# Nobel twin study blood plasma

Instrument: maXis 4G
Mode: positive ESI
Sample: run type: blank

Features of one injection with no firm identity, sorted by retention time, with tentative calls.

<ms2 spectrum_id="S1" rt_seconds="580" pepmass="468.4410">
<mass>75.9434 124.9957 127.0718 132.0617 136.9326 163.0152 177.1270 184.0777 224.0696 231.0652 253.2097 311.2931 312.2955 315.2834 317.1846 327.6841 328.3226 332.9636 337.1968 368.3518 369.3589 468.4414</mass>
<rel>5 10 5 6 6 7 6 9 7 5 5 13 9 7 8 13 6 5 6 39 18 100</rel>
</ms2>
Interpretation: Ion formula probably C29H58NO3+.

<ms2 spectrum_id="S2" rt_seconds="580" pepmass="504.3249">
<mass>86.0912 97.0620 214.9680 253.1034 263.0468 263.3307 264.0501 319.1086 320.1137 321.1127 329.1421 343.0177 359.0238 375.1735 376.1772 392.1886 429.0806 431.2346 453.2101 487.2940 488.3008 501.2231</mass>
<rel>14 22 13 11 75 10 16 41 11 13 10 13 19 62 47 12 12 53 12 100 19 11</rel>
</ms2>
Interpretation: Ion formula probably C29H47NO4P+. Another ion of the same compound would help confirm this. Estimated probability 0.75.
Annotated peaks: 487.2940 = C29H44O4P+ (loss of NH3); 431.2346 = C25H36O4P+ (loss of C4H11N); 376.1772 = C21H29O4P+•; 319.1086 = C17H20O4P+ (loss of C12H27N); 263.0468 = C13H12O4P+

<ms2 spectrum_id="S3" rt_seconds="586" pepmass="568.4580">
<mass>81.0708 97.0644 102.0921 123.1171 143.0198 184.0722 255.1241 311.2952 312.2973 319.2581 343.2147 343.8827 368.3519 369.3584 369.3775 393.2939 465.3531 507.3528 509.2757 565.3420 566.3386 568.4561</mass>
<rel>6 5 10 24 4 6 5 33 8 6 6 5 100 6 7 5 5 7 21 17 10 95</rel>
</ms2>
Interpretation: Ion formula probably C33H62NO6+. Estimated probability 0.58.
Annotated peaks: 568.4561 = C33H62NO6+ (precursor); 368.3519 = C23H46NO2+; 311.2952 = C20H39O2+; 123.1171 = C9H15+; 102.0921 = C5H12NO+; 97.0644 = C6H9O+

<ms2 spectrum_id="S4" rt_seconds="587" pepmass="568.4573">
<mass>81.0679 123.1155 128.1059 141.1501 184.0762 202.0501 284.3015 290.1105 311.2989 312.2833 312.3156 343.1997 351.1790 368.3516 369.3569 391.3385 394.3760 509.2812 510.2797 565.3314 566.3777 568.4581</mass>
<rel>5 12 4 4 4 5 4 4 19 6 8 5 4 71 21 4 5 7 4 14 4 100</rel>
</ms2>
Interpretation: Ion formula probably C33H62NO6+. Estimated probability 0.62.
Annotated peaks: 568.4581 = C33H62NO6+ (precursor); 368.3516 = C23H46NO2+; 128.1059 = C7H14NO+; 123.1155 = C9H15+

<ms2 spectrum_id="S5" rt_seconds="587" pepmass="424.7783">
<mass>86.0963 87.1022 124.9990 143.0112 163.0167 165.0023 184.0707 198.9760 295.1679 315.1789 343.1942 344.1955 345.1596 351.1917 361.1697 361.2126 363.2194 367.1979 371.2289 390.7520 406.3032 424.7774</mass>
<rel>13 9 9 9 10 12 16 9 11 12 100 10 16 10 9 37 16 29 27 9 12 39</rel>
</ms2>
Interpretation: No annotation.

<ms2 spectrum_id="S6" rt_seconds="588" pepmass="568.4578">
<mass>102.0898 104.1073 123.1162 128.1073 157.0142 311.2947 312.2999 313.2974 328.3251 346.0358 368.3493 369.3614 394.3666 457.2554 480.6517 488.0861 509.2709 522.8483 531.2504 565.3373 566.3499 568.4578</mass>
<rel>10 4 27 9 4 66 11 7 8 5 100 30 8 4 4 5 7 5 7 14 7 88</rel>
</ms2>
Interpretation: Likely formula C33H61NO6 ([M+H]+, ion C33H62NO6+). This scan alone may not settle the call. Estimated probability 0.82.
Annotated peaks: 568.4578 = C33H62NO6+ (precursor); 394.3666 = C25H48NO2+ (loss of C8H14O4); 368.3493 = C23H46NO2+; 311.2947 = C20H39O2+; 128.1073 = C7H14NO+; 123.1162 = C9H15+; 104.1073 = C5H14NO+
Chance of each structure for C33H61NO6 [M+H]+: CCCCCCCCCCCCCCCCCC(=O)OCCN1C(C)(C)CC(OC(=O)CCC(=O)O)CC1(C)C (in silico), p=0.18; other, p=0.82

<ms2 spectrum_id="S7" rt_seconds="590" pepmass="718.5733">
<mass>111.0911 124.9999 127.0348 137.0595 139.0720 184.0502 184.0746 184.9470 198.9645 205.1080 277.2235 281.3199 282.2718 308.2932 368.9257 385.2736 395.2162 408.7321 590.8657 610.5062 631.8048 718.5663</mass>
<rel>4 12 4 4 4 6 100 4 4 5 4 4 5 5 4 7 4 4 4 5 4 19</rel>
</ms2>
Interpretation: Likely formula C40H80NO7P ([M+H]+, ion C40H81NO7P+). Estimated probability 0.84.
Annotated peaks: 718.5663 = C40H81NO7P+ (precursor); 385.2736 = C25H37O3+; 308.2932 = C20H38NO+; 281.3199 = C20H41+; 124.9999 = C2H6O4P+

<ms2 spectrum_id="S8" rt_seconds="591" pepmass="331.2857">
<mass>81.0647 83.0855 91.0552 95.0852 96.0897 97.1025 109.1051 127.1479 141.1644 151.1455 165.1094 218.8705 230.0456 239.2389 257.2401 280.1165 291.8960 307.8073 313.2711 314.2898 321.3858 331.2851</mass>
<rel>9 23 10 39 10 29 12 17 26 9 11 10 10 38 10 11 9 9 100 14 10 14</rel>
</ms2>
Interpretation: Likely formula C19H38O4 ([M+H]+, ion C19H39O4+). Estimated probability 0.84.
Annotated peaks: 331.2851 = C19H39O4+ (precursor); 313.2711 = C19H37O3+ (loss of H2O); 127.1479 = C9H19+; 95.0852 = C7H11+; 83.0855 = C6H11+

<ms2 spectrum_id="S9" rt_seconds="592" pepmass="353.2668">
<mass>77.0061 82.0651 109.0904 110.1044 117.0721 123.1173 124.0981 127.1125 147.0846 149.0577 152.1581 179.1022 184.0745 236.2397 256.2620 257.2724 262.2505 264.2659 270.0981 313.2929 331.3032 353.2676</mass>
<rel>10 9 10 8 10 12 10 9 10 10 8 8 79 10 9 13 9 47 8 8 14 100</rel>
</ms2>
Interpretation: Unknown.

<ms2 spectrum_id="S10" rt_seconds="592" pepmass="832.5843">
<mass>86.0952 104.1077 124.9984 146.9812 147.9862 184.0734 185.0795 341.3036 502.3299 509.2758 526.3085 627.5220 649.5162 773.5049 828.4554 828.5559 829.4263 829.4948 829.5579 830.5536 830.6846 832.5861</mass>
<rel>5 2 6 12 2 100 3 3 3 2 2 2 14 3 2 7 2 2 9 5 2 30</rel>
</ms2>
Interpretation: Likely formula C48H82NO8P ([M+H]+, ion C48H83NO8P+). This scan alone may not settle the call. Estimated probability 0.92.

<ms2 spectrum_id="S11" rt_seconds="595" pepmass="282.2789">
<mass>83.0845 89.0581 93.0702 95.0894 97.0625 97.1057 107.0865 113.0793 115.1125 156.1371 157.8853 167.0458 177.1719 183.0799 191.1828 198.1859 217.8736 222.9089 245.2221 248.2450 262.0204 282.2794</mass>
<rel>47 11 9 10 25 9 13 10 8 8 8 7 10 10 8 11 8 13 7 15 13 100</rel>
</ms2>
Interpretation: The ion is C18H36NO+.

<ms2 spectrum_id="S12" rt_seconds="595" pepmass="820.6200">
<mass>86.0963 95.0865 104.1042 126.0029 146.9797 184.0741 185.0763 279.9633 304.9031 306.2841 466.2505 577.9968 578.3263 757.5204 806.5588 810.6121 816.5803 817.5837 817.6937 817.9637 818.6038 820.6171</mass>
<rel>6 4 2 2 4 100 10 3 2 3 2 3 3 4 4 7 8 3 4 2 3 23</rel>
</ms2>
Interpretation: The ion is C48H87NO7P+.

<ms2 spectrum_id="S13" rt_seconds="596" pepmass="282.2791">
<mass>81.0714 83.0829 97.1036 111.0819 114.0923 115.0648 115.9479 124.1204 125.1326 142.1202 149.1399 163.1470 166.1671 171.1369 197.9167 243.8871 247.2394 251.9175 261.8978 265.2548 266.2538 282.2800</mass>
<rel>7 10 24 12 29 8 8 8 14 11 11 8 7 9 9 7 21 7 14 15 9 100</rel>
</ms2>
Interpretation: The ion is C18H36NO+.

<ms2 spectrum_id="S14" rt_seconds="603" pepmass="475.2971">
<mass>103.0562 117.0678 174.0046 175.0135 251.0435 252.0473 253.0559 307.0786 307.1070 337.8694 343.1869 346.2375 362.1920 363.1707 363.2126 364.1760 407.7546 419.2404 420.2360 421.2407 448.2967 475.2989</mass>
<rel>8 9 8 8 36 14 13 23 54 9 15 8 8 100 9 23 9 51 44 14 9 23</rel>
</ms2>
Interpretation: Ion formula probably C28H44O4P+. Much of the strong signal is not assigned to this ion.

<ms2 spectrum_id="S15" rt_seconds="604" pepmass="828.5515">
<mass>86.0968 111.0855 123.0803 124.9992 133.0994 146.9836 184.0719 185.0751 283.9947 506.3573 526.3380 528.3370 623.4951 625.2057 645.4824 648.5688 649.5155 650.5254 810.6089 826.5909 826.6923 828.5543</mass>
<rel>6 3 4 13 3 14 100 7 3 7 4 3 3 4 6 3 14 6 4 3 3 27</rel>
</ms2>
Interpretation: Likely the lipid PC 40:9 (C48H78NO8P, [M+H]+). Estimated probability 0.82.
Annotated peaks: 828.5543 = C48H79NO8P+ (precursor); 506.3573 = C26H53NO6P+; 146.9836 = C4H4O4P+; 124.9992 = C2H6O4P+; 86.0968 = C5H12N+

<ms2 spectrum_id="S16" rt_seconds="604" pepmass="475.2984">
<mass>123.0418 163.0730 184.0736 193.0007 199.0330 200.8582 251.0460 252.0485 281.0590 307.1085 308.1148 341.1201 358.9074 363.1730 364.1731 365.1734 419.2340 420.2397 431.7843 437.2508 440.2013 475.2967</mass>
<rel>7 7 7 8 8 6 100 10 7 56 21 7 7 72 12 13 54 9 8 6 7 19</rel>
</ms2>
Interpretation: Likely formula C28H43O4P ([M+H]+, ion C28H44O4P+). Estimated probability 0.85.
Annotated peaks: 475.2967 = C28H44O4P+ (precursor); 419.2340 = C24H36O4P+ (loss of C4H8); 363.1730 = C20H28O4P+ (loss of C8H16); 307.1085 = C16H20O4P+ (loss of C12H24); 251.0460 = C12H12O4P+
Chance of each structure for C28H43O4P [M+H]+: bis(2,4-ditert-butylphenyl) hydrogen phosphate, CC(C)(C)c1ccc(OP(=O)(O)Oc2ccc(C(C)(C)C)cc2C(C)(C)C)c(C(C)(C)C)c1, p=0.30; bis(2,6-ditert-butylphenyl) hydrogen phosphate, CC(C)(C)c1cccc(C(C)(C)C)c1OP(=O)(O)Oc1c(C(C)(C)C)cccc1C(C)(C)C, p=0.07; CC(C)(C)CC(C)(C)c1ccc(OP(=O)(O)Oc2ccc(C(C)(C)CC(C)(C)C)cc2)cc1, p=0.04; bis(3,5-ditert-butylphenyl) hydrogen phosphate, CC(C)(C)c1cc(OP(=O)(O)Oc2cc(C(C)(C)C)cc(C(C)(C)C)c2)cc(C(C)(C)C)c1, p=0.03; other, p=0.56

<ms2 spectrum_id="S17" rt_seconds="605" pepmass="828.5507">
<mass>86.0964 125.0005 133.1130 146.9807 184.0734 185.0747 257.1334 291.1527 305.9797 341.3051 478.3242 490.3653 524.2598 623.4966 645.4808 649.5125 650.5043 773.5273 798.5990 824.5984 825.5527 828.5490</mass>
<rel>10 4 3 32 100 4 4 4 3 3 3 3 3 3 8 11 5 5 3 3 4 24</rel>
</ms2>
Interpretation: Ion formula probably C46H80NNaO8P+. Estimated probability 0.63.
Annotated peaks: 828.5490 = C46H80NNaO8P+ (precursor); 146.9807 = C2H5NaO4P+; 86.0964 = C5H12N+

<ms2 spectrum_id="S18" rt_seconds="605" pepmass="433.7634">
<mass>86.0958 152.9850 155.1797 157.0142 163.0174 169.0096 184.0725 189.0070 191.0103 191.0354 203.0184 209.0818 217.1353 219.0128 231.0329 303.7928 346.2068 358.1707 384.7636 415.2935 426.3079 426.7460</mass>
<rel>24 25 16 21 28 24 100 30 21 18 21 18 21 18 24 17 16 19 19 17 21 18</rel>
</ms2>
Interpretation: Unassigned.

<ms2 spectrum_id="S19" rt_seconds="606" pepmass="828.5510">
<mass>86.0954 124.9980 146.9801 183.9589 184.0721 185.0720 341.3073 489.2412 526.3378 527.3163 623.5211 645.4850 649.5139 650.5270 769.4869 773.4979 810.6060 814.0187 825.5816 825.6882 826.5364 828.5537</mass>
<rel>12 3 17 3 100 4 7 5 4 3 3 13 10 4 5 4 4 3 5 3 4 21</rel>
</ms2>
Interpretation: Ion formula probably C48H79NO8P+. Estimated probability 0.50.
Annotated peaks: 828.5537 = C48H79NO8P+ (precursor); 489.2412 = C27H38O6P+; 86.0954 = C5H12N+

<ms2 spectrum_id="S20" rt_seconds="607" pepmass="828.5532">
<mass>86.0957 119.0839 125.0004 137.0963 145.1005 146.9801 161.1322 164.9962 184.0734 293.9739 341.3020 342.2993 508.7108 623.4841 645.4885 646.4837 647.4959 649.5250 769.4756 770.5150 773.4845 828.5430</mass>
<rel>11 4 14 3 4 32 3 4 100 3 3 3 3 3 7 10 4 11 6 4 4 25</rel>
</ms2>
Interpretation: Ion formula probably C48H79NO8P+. Likely class: Glycerophospholipids. Estimated probability 0.50.
Annotated peaks: 828.5430 = C48H79NO8P+ (precursor); 769.4756 = C45H70O8P+ (loss of C3H9N); 646.4837 = C42H64NO4+ (loss of C6H15O4P); 125.0004 = C2H6O4P+; 86.0957 = C5H12N+

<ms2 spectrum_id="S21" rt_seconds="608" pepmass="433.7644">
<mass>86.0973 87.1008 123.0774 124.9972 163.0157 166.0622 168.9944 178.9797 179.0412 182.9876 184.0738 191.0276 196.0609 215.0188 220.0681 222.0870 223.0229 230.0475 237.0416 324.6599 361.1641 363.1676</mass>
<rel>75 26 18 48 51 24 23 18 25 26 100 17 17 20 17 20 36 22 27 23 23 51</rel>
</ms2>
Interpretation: No confident match or formula.

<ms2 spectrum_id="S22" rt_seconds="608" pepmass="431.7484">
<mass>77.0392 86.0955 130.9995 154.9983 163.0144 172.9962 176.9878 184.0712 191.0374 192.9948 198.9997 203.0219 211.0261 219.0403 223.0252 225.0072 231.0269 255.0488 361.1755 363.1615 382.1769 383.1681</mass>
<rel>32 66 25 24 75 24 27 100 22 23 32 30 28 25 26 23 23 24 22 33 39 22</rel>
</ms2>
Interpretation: Not annotated.
